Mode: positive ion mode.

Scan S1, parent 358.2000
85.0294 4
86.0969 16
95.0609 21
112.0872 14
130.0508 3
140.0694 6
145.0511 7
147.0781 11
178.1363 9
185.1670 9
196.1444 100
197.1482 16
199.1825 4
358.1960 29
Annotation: Small ions: 95.0609 C5H7N2+, 86.0969 C5H12N+. Observed at 0.6 min.

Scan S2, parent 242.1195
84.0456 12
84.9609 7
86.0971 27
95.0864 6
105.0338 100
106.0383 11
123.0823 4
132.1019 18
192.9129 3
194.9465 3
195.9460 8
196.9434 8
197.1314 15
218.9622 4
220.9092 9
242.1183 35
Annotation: Small ions: 95.0864 C7H11+, 86.0971 C5H12N+. Formula candidates: C12H20NO2S+, score 0.10. Observed at 0.7 min.

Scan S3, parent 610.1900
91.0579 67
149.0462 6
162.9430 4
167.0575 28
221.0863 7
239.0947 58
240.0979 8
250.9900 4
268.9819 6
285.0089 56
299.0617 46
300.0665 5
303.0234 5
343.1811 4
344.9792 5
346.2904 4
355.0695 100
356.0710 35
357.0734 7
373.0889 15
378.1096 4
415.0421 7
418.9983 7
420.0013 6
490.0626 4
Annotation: Reads as siloxane background ion. Estimated probability 0.95. Observed at 0.6 min.

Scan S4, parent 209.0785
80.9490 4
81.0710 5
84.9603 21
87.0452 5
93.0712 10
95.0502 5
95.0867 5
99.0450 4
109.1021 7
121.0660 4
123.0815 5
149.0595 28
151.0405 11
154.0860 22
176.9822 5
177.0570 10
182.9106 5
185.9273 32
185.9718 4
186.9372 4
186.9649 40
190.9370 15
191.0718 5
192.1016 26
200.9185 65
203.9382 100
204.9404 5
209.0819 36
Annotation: Ion formula probably C9H14NaO4+. This spectrum alone may not be enough to confirm it. Some main peaks are unassigned, so the spectrum may be mixed. Observed at 0.7 min.

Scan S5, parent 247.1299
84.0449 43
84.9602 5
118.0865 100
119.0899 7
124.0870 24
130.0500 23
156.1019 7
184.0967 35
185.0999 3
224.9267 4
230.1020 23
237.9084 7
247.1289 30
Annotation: Likely gamma-glutamylvaline, CC(C)C(NC(=O)CCC(N)C(=O)O)C(=O)O (C10H18N2O5, [M+H]+). Estimated probability 0.70. Observed at 0.5 min.
Chance of each structure for C10H18N2O5 [M+H]+: gamma-glutamylvaline, CC(C)C(NC(=O)CCC(N)C(=O)O)C(=O)O: 0.70; 2-amino-5-[[(1S)-1-carboxybutyl]amino]-5-oxopentanoic acid, CCCC(NC(=O)CCC(N)C(=O)O)C(=O)O: 0.08; other: 0.22
Assigned peaks: m/z 84.0449 C4H6NO+; m/z 118.0865 C5H12NO2+ (piece *NC(C(=O)O)C(C)C); m/z 130.0500 C5H8NO3+ (piece *C(=O)CCC(N)C(=O)O); m/z 156.1019 C8H14NO2+ loss of C2H5NO3; m/z 184.0967 C9H14NO3+ loss of CH5NO2; m/z 230.1020 C10H16NO5+ loss of NH3; m/z 247.1289 C10H19N2O5+ precursor

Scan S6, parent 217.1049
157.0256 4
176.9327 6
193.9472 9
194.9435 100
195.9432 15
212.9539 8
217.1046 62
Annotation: Reads as inorganic or metal-containing ion. Estimated probability 0.80. Observed at 1.0 min.

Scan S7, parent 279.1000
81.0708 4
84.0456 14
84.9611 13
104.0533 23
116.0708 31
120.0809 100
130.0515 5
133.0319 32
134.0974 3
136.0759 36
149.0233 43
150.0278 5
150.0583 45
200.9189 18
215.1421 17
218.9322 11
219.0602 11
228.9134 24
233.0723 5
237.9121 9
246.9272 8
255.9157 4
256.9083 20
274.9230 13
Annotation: Neutral losses: C5H7NO3 to 150.0583. Small ions: 120.0809 C8H10N+, 116.0708 C5H10NO2+. Observed at 0.5 min.

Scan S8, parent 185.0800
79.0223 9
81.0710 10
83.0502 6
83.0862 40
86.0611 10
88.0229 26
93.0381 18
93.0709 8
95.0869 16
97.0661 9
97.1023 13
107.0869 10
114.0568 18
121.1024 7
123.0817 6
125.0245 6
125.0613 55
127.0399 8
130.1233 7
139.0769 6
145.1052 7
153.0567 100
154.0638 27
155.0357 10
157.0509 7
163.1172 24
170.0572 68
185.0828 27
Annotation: C9H13O4+; most likely C9H12O4 as [M+H]+. No structure assigned. Some main peaks are unassigned, so the spectrum may be mixed. Observed at 0.2 min.

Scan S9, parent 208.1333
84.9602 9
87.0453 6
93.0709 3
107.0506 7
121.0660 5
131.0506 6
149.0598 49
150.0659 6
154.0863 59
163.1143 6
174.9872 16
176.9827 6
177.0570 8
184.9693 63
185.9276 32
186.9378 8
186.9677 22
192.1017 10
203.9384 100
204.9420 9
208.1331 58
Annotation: Ion formula probably C12H18NO2+. Some main peaks are unassigned, so the spectrum may be mixed. Observed at 0.6 min.

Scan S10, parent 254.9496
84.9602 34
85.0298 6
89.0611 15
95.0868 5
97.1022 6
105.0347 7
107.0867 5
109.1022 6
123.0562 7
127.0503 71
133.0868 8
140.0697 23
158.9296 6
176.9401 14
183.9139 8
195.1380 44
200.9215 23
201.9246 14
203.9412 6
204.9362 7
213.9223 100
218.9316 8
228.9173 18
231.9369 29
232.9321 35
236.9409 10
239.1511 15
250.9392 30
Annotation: Reads as inorganic or metal-containing ion. Estimated probability 0.80. Observed at 0.6 min.

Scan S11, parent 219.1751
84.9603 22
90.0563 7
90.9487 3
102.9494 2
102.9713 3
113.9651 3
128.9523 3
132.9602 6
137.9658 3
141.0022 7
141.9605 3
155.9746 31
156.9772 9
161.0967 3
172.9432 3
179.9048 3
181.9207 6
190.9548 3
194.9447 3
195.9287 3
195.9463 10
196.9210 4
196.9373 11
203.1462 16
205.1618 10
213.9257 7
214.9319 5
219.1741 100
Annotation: Ion formula probably C15H23O+. This scan alone may not settle the call. Observed at 0.2 min.

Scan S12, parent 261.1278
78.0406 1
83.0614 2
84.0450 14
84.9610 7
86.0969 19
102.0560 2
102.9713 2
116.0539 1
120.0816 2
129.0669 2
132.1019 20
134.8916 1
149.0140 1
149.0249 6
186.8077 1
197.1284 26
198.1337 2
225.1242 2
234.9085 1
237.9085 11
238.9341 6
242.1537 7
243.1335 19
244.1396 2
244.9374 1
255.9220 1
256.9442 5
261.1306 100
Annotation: Small ions: 102.0560 C4H8NO2+, 86.0969 C5H12N+, 84.0450 C4H6NO+, 83.0614 C4H7N2+. Observed at 0.6 min.

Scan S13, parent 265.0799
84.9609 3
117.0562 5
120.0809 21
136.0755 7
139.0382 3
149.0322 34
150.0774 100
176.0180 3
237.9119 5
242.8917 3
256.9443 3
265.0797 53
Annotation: Likely Thymidine, Cc1cn(C2CC(O)C(CO)O2)c(=O)[nH]c1=O (C10H14N2O5, [M+Na]+). Estimated probability 0.76. Observed at 0.5 min.
Chance of each structure for C10H14N2O5 [M+Na]+: Thymidine, Cc1cn(C2CC(O)C(CO)O2)c(=O)[nH]c1=O: 0.76; other: 0.24
Assigned peaks: m/z 120.0809 C8H10N+; m/z 136.0755 C8H10NO+; m/z 149.0322 C5H6N2NaO2+; m/z 150.0774 C5H12NO4+; m/z 265.0797 C10H14N2NaO5+ precursor

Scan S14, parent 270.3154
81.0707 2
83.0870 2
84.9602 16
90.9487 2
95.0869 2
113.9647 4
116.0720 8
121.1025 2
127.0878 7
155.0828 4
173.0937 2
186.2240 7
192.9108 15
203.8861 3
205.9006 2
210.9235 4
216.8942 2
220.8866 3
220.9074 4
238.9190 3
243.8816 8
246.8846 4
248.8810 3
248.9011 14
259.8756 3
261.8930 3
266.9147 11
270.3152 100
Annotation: Ion formula probably C18H40N+. Observed at 0.5 min.

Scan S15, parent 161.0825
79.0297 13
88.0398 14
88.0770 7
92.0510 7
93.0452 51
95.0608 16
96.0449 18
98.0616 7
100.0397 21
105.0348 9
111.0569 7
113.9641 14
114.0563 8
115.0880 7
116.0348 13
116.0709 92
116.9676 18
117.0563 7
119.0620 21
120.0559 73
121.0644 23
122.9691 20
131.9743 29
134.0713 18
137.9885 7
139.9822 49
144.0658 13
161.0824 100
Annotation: Ion formula probably C8H9N4+. Some main peaks are unassigned, so the spectrum may be mixed. Observed at 0.1 min.

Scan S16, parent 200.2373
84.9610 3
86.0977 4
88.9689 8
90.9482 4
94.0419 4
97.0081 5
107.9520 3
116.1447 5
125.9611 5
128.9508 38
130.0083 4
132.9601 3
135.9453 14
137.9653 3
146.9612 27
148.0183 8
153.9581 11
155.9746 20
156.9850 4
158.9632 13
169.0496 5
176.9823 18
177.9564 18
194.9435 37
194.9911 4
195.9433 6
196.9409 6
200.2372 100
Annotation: Reads as inorganic or metal-containing ion. Estimated probability 0.80. Observed at 0.5 min.

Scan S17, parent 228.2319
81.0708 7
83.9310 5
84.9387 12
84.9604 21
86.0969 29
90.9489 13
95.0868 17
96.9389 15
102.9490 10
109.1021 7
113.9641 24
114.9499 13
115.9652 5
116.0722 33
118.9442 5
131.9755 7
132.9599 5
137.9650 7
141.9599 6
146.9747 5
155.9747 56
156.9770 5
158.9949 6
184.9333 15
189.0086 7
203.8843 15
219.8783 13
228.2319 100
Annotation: Composition C14H30NO+; not identified further. This scan alone may not settle the call. Some main peaks are unassigned, so the spectrum may be mixed. Observed at 0.5 min.

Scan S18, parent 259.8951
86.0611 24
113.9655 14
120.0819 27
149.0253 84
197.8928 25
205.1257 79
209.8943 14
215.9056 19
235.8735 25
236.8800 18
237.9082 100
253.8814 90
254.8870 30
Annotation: Neutral losses: CO2 to 215.9056. Observed at 0.2 min.

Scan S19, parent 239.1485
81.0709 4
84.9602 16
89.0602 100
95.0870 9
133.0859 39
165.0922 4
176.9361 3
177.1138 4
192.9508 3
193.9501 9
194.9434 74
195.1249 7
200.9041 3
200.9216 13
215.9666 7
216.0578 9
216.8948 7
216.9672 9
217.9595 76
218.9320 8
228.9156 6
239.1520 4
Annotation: [M+H]+ of C10H22O6; best candidate, uncertain: pentaethylene glycol, OCCOCCOCCOCCOCCO. Some main peaks are unassigned, so the spectrum may be mixed. Observed at 1.0 min.

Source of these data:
Organism listed for the study: Homo sapiens
Mass spectrometer: Q Exactive
Preparation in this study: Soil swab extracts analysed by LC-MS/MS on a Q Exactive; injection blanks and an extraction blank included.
Material: soil beneath corpse left hip
Time: 2 days since placement
Treatment: corpse decomposition
Health: pre rupture
Setting: pine forest
Study: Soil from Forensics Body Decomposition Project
